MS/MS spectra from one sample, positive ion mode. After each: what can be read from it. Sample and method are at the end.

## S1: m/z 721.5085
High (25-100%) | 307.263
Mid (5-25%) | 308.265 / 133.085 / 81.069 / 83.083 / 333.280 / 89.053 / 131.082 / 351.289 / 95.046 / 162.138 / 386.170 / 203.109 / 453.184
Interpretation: Fragments with one fitting formula: 133.085 C6H13O3+, 81.069 C6H9+. Possible markers: 133.085 (polyethylene glycol unit). Formula: undetermined. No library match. RT = 387 s

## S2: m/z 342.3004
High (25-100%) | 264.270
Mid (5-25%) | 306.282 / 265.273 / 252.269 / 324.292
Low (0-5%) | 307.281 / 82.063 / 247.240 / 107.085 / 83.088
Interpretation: Ion formula C20H40NO3+; adduct and structure open. This ion alone may not settle the call. RT = 322 s

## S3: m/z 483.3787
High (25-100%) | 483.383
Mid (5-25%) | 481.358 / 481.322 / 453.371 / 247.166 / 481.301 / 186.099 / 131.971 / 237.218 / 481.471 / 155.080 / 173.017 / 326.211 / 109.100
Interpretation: Fragments with one fitting formula: 109.100 C8H13+. Formula: undetermined. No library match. RT = 395 s

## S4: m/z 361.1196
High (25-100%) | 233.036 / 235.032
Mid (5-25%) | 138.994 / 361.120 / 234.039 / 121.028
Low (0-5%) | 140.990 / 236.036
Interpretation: Fragment formulas: 233.036 C13H10ClO2+, 138.994 C7H4ClO+, 121.028 C7H5O2+. Likely Fenofibrate, CC(C)OC(=O)C(C)(C)Oc1ccc(C(=O)c2ccc(Cl)cc2)cc1 (C20H21ClO4, [M+H]+). Likely class: Benzene and substituted derivatives. Estimated probability 0.86. RT = 335 s.
Ranked candidates for C20H21ClO4 [M+H]+: Fenofibrate, CC(C)OC(=O)C(C)(C)Oc1ccc(C(=O)c2ccc(Cl)cc2)cc1: 0.86; propyl 2-[4-(4-chlorobenzoyl)phenoxy]-2-methylpropanoate, CCCOC(=O)C(C)(C)Oc1ccc(C(=O)c2ccc(Cl)cc2)cc1: 0.06; not listed: 0.08

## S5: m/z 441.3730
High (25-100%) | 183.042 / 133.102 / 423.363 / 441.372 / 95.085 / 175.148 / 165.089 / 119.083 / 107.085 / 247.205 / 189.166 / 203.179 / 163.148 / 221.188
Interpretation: Main product ions: 175.148 C13H19+, 165.089 C10H13O2+, 107.085 C8H11+, 95.085 C7H11+. Ion formula C30H49O2+; adduct and structure open. RT = 338 s

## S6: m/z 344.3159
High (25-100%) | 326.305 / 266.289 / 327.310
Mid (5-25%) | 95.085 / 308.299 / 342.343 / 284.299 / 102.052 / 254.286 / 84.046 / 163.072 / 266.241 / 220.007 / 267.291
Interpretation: Tentative composition C20H42NO3+. This spectrum alone may not be enough to confirm it. Estimated probability 0.60. RT = 338 s

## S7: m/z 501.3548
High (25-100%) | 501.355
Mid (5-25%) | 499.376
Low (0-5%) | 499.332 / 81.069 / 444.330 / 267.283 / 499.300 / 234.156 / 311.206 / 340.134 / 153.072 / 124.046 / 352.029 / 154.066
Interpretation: Tentative composition C29H50NaO5+. This ion alone may not settle the call. RT = 300 s

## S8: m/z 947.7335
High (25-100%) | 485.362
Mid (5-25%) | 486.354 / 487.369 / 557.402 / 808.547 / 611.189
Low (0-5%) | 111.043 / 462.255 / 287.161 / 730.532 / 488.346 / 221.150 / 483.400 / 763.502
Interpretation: Ion C58H100NaO8+, likely [2M+Na]+ of C29H50O4; structure open. Likely class: Prenol lipids. This ion alone may not settle the call. Estimated probability 0.87. RT = 406 s

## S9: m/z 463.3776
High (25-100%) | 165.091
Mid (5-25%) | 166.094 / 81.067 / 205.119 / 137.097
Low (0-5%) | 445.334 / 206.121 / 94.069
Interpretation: Ion C29H51O4+, likely [M+H]+ of C29H50O4; structure open. Likely class: Prenol lipids. Estimated probability 0.75. RT = 344 s.
Ranked candidates for C29H50O4 [M+H]+: Cc1c(C)c2c(c(C)c1O)CCC(C)(CCCC(C)CC(O)CC(C)CCCC(C)(C)O)O2: 0.08; Cc1c(C)c2c(c(C)c1O)CCC(C)(CCCC(C)CCCC(C)(O)CCCC(C)(C)O)O2: 0.06; Cc1c(C)c2c(c(C)c1O)CCC(C)(CCCC(C)CCCC(C)CCCC(C)(O)CO)O2 (in silico): 0.05; Cc1c(C)c2c(c(C)c1O)CCC(C)(CCCC(C)CCCC(C)CCC(O)C(C)(C)O)O2 (in silico): 0.03; not listed: 0.78

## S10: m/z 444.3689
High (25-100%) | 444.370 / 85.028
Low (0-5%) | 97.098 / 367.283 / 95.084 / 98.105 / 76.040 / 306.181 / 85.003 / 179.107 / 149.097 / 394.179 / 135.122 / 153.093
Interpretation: Ranked ion formulas (unconfirmed): C25H50NO5+ (41% of fragment height). Under C25H50NO5+: peaks explained: 367.283 C22H39O4+, 95.084 C7H11+, 85.028 C4H5O2+. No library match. RT = 312 s

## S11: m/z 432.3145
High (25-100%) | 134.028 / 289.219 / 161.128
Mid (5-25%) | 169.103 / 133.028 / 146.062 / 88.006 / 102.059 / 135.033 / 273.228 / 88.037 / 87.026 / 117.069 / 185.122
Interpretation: Fragments with one fitting formula: 117.069 C9H9+. Formula: undetermined. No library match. RT = 334 s

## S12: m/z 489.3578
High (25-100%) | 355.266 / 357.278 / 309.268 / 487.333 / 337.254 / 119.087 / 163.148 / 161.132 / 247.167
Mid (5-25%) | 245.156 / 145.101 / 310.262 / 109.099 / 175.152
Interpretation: Fragments with one fitting formula: 161.132 C12H17+, 145.101 C11H13+. Formula: undetermined. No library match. RT = 394 s

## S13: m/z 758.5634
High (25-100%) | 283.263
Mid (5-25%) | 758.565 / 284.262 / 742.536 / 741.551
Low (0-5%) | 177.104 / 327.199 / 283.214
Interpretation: Tentative composition C38H80NO13+. Estimated probability 0.57. RT = 406 s.
Ranked candidates for C38H76O13 [M+NH4]+: CCCCCCCCCCCCCCCC(=O)OCCOCCOCCOCCOCCOCCOCCOCCOCCOCCOCCO: 0.15; not listed: 0.85

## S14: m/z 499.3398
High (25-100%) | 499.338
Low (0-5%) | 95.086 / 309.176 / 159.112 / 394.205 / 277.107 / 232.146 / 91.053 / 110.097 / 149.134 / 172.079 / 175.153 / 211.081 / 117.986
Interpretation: Fragments with one fitting formula: 91.053 C7H7+. Possible markers: 91.053 (benzyl or tropylium). Formula: undetermined. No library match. RT = 391 s

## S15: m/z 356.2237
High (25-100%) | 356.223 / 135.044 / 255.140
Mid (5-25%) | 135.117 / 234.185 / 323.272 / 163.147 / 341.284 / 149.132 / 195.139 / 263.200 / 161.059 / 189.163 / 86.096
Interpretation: Fragments with one fitting formula: 163.147 C12H19+, 149.132 C11H17+, 135.117 C10H15+. Formula: undetermined. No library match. RT = 312 s

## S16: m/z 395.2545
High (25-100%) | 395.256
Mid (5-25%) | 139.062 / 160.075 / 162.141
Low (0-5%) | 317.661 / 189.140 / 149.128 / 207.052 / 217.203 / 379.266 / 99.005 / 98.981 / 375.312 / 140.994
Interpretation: Tentative composition C24H36NaO3+. This ion alone may not settle the call. RT = 337 s

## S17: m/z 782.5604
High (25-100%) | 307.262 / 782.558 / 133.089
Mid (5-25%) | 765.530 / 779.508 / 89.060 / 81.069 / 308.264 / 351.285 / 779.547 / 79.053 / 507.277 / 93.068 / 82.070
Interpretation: Mass differences fit NH3 to 765.530. Fragments with one fitting formula: 89.060 C4H9O2+, 81.069 C6H9+, 79.053 C6H7+. Formula: undetermined. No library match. RT = 386 s

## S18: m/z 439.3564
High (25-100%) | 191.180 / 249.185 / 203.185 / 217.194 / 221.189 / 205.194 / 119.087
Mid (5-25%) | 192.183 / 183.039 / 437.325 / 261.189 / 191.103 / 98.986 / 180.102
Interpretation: Peaks explained: 221.189 C15H25O+, 217.194 C16H25+, 205.194 C15H25+. Tentative composition C30H47O2+. RT = 375 s

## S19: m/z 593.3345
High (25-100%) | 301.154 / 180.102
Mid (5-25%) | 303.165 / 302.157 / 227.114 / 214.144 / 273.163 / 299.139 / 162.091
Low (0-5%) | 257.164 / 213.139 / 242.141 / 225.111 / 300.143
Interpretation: Assigned ions: 303.165 C12H23N4O5+, 301.154 C17H21N2O3+, 227.114 C9H15N4O3+, 180.102 C10H14NO2+. Ion C33H45N4O6+, likely [M+H]+ of C33H44N4O6; structure open. Estimated probability 0.81. RT = 300 s.
Ranked candidates for C33H44N4O6 [M+H]+: Urobilinogen, CCC1=C(C)C(Cc2[nH]c(Cc3[nH]c(CC4NC(=O)C(C)=C4CC)c(C)c3CCC(=O)O)c(CCC(=O)O)c2C)NC1=O: 0.30; not listed: 0.70

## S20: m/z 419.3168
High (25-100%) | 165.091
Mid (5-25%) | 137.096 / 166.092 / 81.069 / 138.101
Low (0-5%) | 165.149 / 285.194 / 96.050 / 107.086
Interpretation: Ion C26H43O4+, likely [M+H]+ of C26H42O4; structure open. A better scan would help confirm this. Estimated probability 0.72. RT = 376 s.
Ranked candidates for C26H42O4 [M+H]+: 11'-Carboxy-alpha-chromanol, Cc1c(C)c2c(c(C)c1O)CCC(C)(CCCC(C)CCCC(C)CCC(=O)O)O2: 0.28; CCCCCCOCCCCCCC(=O)C1(C)CCc2c(C)c(O)c(C)c(C)c2O1: 0.04; not listed: 0.68

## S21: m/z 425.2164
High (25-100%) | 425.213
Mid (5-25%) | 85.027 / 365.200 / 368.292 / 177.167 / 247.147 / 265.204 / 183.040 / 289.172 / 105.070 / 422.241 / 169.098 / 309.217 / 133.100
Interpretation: Fragments with one fitting formula: 133.100 C10H13+, 105.070 C8H9+, 85.027 C4H5O2+. Formula: undetermined. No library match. RT = 350 s

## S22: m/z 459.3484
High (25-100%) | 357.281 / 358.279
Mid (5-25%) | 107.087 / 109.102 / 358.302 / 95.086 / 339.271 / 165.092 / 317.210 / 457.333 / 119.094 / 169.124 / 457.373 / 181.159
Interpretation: Tentative composition C29H47O4+. A better scan would help confirm this. RT = 373 s

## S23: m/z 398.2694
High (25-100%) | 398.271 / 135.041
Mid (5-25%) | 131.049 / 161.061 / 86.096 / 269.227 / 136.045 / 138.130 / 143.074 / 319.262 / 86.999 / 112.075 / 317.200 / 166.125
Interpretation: Fragments with one fitting formula: 112.075 C6H10NO+, 86.096 C5H12N+. Possible markers: 86.096 (leucine or isoleucine immonium). Formula: undetermined. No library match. RT = 385 s

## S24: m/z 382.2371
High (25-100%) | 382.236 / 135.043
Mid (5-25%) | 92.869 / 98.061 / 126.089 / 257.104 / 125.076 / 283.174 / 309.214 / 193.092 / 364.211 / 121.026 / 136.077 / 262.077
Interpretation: Tentative composition C24H32NO3+. RT = 348 s

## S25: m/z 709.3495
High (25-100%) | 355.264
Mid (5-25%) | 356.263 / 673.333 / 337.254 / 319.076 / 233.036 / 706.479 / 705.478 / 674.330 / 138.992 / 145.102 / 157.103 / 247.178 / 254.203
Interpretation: Formula: undetermined. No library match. RT = 385 s

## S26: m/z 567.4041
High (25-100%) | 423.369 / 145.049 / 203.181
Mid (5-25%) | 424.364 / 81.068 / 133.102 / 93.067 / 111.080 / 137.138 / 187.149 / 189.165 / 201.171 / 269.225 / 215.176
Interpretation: Tentative composition C36H55O5+. A better scan would help confirm this. Much of the strong signal is not assigned to this ion. RT = 371 s

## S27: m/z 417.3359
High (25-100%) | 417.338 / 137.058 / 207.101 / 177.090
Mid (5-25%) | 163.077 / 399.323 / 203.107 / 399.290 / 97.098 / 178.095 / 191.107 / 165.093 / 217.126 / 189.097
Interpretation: Mass differences fit H2O to 399.323. Formula: undetermined. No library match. RT = 332 s

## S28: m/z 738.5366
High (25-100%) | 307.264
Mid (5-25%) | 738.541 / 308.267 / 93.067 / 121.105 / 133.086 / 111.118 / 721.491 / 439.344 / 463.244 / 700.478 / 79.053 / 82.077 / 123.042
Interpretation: Fragments with one fitting formula: 133.086 C6H13O3+, 79.053 C6H7+. Formula: undetermined. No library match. RT = 387 s

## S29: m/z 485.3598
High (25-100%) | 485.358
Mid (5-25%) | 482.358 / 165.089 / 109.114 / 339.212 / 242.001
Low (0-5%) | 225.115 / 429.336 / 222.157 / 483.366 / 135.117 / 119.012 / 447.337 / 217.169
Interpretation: Tentative composition C29H50NaO4+. This ion alone may not settle the call. RT = 344 s

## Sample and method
Sample origin: Homo sapiens
MS platform: maXis
Study design: Fecal samples from a twin cohort were analysed by untargeted LC-MS to find non-invasive biomarkers of disease severity in non-alcoholic fatty liver disease. Healthy participants are compared with people with liver cirrhosis.
Material: feces
Extract: methanol-water (1:1)
Clinical group: liver cirrhosis
Method: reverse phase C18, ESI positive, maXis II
Dataset: twin study
